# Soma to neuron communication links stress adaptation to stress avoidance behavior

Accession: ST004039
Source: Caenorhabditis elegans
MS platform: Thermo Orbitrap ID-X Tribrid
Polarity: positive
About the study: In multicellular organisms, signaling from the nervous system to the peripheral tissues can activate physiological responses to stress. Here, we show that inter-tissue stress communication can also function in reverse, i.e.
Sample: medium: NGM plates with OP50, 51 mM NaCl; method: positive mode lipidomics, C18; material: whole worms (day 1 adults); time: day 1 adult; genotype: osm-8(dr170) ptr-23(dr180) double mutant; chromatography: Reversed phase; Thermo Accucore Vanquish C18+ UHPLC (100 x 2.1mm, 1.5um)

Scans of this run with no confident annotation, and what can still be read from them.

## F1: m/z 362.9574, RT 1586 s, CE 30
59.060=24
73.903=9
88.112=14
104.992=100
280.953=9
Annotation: Likely salt cluster ion: C2H11O9Na8+. The spectrum may be mixed.

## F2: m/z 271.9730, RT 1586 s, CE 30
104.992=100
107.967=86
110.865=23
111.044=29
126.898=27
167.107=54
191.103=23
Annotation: Likely salt cluster ion: C4H6NO7Na4+. The spectrum may be mixed.

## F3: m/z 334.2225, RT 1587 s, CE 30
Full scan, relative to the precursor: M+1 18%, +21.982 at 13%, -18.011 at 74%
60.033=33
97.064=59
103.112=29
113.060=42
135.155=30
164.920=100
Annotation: Ion formula C16H32NO6+; adduct and structure open. A better scan would help confirm this. Much of the strong signal is not assigned to this ion.
